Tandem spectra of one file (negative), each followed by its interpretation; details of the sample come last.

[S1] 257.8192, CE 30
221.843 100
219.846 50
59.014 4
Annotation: Likely inorganic or metal-containing ion. RT 4.2 min.

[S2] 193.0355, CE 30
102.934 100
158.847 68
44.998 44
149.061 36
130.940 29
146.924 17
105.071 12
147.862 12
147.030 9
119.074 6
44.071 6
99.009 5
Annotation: Ion formula probably C6H9O7-. A better scan would help confirm this. Some main peaks are unassigned, so the spectrum may be mixed. The spectrum may be mixed. RT 4.2 min.

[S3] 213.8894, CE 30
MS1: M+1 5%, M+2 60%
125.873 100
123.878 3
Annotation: Likely inorganic or metal-containing ion. RT 4.2 min.

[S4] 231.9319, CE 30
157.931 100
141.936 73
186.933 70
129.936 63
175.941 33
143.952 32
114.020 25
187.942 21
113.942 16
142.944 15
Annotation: Likely inorganic or metal-containing ion. RT 4.2 min.

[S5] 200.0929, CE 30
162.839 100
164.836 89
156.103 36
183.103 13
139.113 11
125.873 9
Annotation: Ion formula probably C9H14NO4-. The spectrum may be mixed. RT 4.2 min.

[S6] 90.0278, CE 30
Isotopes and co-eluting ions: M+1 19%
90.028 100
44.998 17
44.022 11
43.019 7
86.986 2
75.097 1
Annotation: Ion formula C3H5O3-; adduct and structure open. The selected precursor is its M+1 isotope peak. RT 4.2 min.

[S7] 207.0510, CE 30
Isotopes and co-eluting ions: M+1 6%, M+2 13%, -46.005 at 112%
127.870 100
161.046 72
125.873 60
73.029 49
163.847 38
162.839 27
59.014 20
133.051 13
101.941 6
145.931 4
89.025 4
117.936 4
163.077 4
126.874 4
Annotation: Ion formula C7H11O7-; adduct and structure open. Some main peaks are unassigned, so the spectrum may be mixed. RT 4.2 min.

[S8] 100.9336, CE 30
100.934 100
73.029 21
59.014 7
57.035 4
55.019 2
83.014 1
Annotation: No confident match or formula. The spectrum may be mixed. RT 4.2 min.

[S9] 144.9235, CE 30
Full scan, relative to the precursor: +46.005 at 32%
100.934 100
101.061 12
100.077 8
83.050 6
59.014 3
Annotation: Likely inorganic or metal-containing ion. RT 4.2 min.

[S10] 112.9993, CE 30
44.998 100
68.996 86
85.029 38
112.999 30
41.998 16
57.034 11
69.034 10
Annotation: Ion C3HN2O3-, likely [M-H]- of C3H2N2O3; structure open. The spectrum may be mixed. RT 4.2 min.

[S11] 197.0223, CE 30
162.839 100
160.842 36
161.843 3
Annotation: Likely inorganic or metal-containing ion. The spectrum may be mixed. RT 4.2 min.

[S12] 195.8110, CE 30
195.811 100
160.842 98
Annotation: Likely inorganic or metal-containing ion. RT 4.3 min.

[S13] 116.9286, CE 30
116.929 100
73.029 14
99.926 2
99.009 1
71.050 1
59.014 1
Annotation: Unknown. RT 4.3 min.

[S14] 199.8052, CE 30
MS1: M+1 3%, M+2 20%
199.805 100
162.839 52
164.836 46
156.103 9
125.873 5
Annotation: Likely inorganic or metal-containing ion. A better scan would help confirm this. RT 4.3 min.

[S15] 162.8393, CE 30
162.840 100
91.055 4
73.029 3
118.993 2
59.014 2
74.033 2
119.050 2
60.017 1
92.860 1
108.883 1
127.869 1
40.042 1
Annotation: Not annotated. RT 4.3 min.

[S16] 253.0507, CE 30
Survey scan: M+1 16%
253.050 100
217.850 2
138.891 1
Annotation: Ion formula probably C15H9O4-. RT 4.3 min.

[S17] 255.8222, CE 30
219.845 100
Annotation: Likely inorganic or metal-containing ion. A better scan would help confirm this. RT 4.3 min.

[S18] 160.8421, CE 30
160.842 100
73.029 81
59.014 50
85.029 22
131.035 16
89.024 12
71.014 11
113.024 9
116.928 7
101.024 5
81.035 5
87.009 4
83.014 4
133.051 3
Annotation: Unassigned. The spectrum may be mixed. RT 4.3 min.

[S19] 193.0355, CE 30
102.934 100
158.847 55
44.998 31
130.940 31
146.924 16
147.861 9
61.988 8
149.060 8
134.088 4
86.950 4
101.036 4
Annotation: Ion formula probably C6H9O7-. A better scan would help confirm this. Some main peaks are unassigned, so the spectrum may be mixed. The spectrum may be mixed. RT 4.3 min.

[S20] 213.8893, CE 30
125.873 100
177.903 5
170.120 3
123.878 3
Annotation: Likely inorganic or metal-containing ion. A better scan would help confirm this. RT 4.3 min.

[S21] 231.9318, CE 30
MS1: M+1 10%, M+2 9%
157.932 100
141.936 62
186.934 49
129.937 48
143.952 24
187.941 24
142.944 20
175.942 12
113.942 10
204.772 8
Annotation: Likely inorganic or metal-containing ion. RT 4.3 min.

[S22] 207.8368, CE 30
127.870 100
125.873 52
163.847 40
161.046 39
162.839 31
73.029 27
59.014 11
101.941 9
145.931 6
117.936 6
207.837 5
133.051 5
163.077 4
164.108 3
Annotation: Likely inorganic or metal-containing ion. The spectrum may be mixed. RT 4.3 min.

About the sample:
Organism or sample type: Lacticaseibacillus casei
Instrument: Thermo Orbitrap Exploris 120
Preparation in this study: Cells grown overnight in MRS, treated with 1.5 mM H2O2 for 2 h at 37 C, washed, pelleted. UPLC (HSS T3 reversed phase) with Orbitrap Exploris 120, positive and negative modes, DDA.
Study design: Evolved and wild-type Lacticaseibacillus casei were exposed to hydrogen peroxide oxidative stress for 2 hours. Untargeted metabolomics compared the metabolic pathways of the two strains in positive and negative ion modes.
Medium: MRS
Dose: 1.5 mM
Material: bacterial cells
Method: negative ion mode, reversed phase
Treatment: hydrogen peroxide oxidative stress
Genotype: wild type
Time: 2 hours
Dataset: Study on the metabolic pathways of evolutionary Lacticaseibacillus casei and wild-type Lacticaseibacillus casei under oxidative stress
